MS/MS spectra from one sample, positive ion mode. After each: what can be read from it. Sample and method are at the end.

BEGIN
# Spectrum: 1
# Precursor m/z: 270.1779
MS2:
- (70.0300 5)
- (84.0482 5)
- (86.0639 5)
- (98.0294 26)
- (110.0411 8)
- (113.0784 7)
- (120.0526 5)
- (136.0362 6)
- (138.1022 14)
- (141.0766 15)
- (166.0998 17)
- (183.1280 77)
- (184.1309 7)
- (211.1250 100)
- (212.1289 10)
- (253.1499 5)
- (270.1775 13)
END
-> No formula scored well. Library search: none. RT = 39 s

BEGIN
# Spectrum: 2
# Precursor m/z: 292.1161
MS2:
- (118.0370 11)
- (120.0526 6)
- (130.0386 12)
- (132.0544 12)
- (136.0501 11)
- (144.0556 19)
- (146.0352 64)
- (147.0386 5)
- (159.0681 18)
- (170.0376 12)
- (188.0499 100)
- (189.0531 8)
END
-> Fragments with one fitting formula: 144.0556 C8H6N3+, 136.0501 C6H6N3O+. No formula scored well. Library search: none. RT = 70 s

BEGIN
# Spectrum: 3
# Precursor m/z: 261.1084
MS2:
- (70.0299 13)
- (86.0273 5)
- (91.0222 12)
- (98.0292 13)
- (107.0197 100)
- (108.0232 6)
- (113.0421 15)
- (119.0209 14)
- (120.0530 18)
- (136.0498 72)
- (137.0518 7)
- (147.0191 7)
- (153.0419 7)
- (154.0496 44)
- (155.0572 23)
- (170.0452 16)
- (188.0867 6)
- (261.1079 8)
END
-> Mass differences fit C3H9NO2 to 170.0452. Fragments with one fitting formula: 170.0452 C7H8NO4+, 154.0496 C7H8NO3+. No formula scored well. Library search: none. RT = 84 s

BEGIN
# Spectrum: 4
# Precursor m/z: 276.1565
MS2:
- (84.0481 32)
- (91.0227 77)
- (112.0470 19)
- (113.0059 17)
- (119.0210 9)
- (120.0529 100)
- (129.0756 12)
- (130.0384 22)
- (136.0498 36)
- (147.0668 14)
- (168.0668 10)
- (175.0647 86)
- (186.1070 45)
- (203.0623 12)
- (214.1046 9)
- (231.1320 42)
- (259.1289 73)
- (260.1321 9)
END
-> Mass differences fit NH3 to 259.1289. Fragments with one fitting formula: 147.0668 C7H7N4+. No formula scored well. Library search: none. RT = 37 s

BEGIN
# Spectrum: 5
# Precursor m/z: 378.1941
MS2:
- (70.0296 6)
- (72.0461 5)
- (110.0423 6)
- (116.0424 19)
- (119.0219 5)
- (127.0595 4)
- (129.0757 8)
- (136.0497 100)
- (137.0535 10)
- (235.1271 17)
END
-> Reads as magnesium adduct ion (MgC11H31N4O7Na+). RT = 91 s

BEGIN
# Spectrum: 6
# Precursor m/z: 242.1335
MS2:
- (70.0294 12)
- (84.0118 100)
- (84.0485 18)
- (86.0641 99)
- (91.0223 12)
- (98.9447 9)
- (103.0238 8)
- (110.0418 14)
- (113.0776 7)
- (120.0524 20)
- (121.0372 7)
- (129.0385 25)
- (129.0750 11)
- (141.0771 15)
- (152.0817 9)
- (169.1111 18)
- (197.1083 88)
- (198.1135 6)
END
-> Fragments with one fitting formula: 152.0817 C7H10N3O+. No formula scored well. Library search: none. RT = 65 s

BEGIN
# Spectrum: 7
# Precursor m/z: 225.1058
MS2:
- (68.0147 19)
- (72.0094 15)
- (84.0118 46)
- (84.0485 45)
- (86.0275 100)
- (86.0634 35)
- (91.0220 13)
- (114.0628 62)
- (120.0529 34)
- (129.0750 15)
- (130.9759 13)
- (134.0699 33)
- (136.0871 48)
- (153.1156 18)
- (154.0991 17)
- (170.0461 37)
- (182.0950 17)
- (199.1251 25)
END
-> No formula scored well. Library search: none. RT = 72 s

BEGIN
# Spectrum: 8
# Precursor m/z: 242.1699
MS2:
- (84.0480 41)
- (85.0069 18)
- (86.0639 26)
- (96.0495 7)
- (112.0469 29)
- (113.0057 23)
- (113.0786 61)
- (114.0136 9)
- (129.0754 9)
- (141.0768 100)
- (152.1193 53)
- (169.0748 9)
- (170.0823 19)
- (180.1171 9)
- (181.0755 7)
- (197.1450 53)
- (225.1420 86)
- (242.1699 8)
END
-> Mass differences fit NH3 to 225.1420. No formula scored well. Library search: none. RT = 35 s

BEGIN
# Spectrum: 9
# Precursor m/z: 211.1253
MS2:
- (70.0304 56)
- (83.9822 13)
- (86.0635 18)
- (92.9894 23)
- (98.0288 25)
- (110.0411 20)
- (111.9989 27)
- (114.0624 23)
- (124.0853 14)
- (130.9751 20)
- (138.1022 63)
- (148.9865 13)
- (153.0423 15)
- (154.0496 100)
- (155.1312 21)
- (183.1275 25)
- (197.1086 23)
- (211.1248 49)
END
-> No formula scored well. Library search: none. RT = 114 s

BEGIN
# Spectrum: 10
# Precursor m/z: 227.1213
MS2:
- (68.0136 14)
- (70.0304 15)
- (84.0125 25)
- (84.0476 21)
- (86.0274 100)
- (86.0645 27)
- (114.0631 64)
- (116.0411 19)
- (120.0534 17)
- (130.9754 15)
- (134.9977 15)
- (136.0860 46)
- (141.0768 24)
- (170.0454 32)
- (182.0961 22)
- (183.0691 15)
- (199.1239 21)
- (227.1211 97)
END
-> The ion at 114.0631 would be the monomer if this is a proton-bound dimer. Fragments with one fitting formula: 68.0136 C3H2NO+. No formula scored well. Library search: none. RT = 75 s

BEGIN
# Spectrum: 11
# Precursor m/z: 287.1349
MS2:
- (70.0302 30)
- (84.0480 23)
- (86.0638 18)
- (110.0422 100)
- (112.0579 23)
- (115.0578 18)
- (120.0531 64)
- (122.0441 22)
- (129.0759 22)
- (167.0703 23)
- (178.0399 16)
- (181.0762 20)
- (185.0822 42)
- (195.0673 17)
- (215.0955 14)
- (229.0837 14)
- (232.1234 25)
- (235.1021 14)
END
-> Fragments with one fitting formula: 167.0703 C9H11O3+. No formula scored well. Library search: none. RT = 32 s

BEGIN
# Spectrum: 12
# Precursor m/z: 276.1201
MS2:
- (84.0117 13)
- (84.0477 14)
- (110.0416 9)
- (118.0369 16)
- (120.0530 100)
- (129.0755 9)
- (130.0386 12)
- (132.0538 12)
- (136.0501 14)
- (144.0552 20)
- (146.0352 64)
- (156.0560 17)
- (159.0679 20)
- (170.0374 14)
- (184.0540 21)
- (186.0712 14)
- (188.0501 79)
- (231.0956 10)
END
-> Fragments with one fitting formula: 144.0552 C8H6N3+. No formula scored well. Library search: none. RT = 74 s

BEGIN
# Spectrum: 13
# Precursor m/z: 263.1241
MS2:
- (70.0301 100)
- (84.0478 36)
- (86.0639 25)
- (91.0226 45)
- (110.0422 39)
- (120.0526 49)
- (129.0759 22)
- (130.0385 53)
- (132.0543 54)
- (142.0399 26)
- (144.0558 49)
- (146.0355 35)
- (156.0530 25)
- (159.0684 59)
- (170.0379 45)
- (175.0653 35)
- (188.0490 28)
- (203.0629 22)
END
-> Fragments with one fitting formula: 144.0558 C8H6N3+. No formula scored well. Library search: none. RT = 62 s

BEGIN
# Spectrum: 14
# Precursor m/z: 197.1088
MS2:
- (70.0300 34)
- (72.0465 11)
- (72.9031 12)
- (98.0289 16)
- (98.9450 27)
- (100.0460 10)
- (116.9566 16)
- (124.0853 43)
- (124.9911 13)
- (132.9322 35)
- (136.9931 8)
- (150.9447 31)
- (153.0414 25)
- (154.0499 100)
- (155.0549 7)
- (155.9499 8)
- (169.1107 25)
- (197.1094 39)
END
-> No formula scored well. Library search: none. RT = 12 s

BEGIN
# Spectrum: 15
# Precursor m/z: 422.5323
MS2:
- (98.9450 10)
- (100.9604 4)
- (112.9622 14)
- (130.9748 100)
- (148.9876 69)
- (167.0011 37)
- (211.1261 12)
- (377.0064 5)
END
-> Likely inorganic or metal-containing ion. RT = 8 s

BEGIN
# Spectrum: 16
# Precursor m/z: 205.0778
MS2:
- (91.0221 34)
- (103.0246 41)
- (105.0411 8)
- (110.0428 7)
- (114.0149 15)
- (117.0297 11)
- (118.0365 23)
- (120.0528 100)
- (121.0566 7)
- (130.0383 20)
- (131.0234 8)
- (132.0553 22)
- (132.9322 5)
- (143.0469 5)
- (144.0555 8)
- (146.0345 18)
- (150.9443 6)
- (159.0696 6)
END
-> Mass differences fit C3H9NO2 to 114.0149. No formula scored well. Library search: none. RT = 85 s

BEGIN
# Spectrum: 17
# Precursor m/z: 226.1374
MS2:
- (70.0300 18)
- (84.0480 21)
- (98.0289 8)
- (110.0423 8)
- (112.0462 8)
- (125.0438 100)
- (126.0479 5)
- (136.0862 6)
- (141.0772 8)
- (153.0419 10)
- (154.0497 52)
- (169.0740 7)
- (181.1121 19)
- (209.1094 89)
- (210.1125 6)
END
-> Mass differences fit NH3 to 209.1094. No formula scored well. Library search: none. RT = 19 s

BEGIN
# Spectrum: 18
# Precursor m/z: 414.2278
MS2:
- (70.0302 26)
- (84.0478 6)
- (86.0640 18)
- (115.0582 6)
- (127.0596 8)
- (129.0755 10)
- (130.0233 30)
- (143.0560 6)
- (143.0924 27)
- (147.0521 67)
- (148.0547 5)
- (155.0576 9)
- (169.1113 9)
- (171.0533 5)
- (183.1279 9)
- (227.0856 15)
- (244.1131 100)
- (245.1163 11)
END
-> Reads as magnesium adduct ion (MgC18H36N3O4S+). RT = 63 s

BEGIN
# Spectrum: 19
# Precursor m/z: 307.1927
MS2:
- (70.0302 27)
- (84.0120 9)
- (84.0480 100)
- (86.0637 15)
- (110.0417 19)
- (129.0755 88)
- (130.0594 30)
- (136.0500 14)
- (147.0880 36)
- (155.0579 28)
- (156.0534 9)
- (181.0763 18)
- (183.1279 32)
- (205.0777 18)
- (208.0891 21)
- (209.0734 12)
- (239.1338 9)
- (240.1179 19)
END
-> No formula scored well. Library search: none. RT = 21 s

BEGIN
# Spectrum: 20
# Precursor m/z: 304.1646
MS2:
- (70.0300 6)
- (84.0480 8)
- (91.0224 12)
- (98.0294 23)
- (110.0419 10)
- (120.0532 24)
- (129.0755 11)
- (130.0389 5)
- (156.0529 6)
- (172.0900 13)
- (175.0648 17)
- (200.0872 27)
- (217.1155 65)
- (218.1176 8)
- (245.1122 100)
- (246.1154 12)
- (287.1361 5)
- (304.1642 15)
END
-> Reads as magnesium adduct ion (MgC14H29O3Cl+). RT = 55 s

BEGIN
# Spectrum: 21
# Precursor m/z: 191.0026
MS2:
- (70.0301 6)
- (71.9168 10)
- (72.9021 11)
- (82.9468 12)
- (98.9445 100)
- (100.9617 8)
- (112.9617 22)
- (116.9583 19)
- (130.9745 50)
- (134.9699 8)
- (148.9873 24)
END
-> Likely inorganic or metal-containing ion. RT = 11 s

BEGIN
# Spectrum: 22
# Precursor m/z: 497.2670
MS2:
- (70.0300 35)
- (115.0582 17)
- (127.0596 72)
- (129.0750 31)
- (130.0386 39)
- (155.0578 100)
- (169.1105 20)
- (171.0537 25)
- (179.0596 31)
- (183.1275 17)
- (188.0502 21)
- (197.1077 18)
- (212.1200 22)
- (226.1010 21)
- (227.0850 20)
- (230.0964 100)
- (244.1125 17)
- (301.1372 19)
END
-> No formula scored well. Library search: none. RT = 114 s

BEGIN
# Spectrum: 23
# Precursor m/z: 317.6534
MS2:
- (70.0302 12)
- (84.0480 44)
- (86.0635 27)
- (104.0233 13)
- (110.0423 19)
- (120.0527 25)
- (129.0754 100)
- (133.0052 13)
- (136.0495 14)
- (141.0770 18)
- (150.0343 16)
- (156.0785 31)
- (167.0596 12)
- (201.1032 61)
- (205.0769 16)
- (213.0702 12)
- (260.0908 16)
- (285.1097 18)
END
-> No formula scored well. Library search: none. RT = 81 s

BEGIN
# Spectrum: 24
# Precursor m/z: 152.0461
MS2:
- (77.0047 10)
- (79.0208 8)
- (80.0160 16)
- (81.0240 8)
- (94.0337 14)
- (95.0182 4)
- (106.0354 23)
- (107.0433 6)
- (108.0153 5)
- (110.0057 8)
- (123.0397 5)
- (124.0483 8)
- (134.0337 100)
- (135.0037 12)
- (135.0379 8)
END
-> Tentative composition C6H6N3O2+. This scan alone may not settle the call. RT = 20 s

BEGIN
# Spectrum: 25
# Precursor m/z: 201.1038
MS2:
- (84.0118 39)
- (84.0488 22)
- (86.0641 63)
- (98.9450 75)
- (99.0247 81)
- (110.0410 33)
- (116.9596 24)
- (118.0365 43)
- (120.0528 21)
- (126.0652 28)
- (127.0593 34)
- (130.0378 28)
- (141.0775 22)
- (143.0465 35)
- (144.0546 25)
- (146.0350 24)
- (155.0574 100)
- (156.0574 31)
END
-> Mass differences fit C3H9NO2 to 110.0410. No formula scored well. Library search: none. RT = 62 s

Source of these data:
Species: Propionibacterium sp.
MS platform: impact HD
Study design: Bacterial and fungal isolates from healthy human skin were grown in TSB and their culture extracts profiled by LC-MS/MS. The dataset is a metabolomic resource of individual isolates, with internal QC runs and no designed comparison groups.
Material: culture extract of skin isolate
Setting: human skin isolate
Extract: SPE HLB, 100% MeOH elution
Medium: TSB
Dataset: Human Skin Microbiome Isolates
Tags: Microorganisms, Human skin, Skin isolates, Skin microbiome
